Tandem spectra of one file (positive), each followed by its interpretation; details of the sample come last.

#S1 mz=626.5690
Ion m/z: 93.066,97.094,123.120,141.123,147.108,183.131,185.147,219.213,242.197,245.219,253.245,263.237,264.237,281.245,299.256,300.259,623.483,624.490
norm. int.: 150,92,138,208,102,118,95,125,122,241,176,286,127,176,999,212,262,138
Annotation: Ion formula probably C38H76NO5+. Elutes at 10.2 min.

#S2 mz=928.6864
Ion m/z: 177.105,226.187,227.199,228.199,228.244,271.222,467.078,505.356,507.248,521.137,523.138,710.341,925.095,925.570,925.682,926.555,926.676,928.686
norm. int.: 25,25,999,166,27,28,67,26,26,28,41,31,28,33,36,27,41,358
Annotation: Ion formula probably C48H98NO15+. A better scan would help confirm this. Elutes at 10.2 min.

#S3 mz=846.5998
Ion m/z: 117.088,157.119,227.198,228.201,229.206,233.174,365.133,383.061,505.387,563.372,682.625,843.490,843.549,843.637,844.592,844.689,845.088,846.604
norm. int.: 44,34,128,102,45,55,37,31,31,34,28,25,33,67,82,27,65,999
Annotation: Ion formula probably C44H86NaO13+. The selected precursor is its M+1 isotope peak. Elutes at 10.4 min.

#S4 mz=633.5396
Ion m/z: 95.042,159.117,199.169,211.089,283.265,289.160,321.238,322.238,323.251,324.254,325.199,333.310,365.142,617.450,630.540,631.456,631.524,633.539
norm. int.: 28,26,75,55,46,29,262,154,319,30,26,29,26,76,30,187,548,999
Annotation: Ion formula probably C38H74NaO5+. This ion alone may not settle the call. Elutes at 10.5 min.

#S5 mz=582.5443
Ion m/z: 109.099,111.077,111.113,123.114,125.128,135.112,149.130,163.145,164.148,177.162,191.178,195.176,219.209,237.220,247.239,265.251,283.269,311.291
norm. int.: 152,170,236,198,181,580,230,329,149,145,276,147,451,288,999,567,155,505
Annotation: Ion formula C36H72NO4+; adduct and structure open. Much of the strong signal is not assigned to this ion. Elutes at 11.0 min.

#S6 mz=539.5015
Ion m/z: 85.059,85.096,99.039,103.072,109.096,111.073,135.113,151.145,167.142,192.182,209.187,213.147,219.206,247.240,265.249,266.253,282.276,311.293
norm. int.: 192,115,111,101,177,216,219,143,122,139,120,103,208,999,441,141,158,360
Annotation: Ion formula C34H67O4+; adduct and structure open. Much of the strong signal is not assigned to this ion. Elutes at 11.0 min.

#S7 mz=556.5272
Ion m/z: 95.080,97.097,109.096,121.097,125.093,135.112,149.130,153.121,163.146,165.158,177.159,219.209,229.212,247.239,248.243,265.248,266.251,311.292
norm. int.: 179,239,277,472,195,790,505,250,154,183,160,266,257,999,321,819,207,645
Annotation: Ion C34H70NO4+, likely [M+NH4]+ of C34H66O4; structure open. Much of the strong signal is not assigned to this ion. Elutes at 11.1 min.

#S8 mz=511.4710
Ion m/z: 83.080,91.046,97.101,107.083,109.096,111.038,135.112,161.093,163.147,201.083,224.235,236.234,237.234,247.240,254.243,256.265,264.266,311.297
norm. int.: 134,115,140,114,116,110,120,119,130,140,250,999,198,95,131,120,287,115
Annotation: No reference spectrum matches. No confident formula. By mass alone: 135.112 C5H15N2O2+, 97.101 C7H13+. Elutes at 11.2 min.

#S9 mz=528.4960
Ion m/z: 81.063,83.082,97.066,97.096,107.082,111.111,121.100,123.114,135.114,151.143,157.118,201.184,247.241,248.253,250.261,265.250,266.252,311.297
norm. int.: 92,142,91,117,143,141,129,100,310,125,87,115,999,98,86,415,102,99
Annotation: Ion formula probably C32H66NO4+. Much of the strong signal is not assigned to this ion. Elutes at 11.2 min.

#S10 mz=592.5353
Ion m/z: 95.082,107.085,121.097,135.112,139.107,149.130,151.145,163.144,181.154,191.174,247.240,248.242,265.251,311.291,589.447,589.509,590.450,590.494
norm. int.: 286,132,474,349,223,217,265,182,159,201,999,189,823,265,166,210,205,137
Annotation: Ion formula probably C38H71O4+. The selected precursor is its M+1 isotope peak. Elutes at 11.4 min.

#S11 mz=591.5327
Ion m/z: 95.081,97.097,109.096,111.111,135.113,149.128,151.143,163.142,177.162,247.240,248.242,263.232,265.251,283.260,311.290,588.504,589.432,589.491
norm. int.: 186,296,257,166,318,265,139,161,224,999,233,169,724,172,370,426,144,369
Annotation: Ion formula probably C38H71O4+. Much of the strong signal is not assigned to this ion. Elutes at 11.4 min.

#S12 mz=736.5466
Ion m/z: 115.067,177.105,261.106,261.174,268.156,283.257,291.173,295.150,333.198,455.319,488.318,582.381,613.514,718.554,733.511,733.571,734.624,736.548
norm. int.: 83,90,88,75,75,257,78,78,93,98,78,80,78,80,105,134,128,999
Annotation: Ion formula probably C44H75NNaO6+. This ion alone may not settle the call. Elutes at 11.5 min.

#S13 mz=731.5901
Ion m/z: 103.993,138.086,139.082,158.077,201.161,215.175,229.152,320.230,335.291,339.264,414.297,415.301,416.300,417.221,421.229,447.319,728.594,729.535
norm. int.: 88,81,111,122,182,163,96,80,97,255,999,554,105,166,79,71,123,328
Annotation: Ion formula probably C44H79N2O6+. Elutes at 11.6 min.

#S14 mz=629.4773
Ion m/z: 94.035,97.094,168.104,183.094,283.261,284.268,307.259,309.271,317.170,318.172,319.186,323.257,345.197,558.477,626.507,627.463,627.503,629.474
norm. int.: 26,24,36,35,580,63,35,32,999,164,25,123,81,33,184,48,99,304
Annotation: Ion formula probably C39H65O6+. A better scan would help confirm this. Much of the strong signal is not assigned to this ion. Elutes at 11.6 min.

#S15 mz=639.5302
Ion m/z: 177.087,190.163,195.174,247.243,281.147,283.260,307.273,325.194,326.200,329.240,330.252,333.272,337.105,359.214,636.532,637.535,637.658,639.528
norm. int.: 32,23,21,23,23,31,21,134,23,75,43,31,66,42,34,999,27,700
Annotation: Ion formula probably C40H72NaO4+. A better scan would help confirm this. Elutes at 12.0 min.

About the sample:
Source: Homo sapiens
Mass spectrometer: maXis
Study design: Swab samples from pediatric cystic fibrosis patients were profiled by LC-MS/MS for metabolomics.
Method: maXis LC-MS/MS
Clinical group: pediatric cystic fibrosis
Title: Pediatric CF samples
Tags: Cystic fibrosis, pediatric
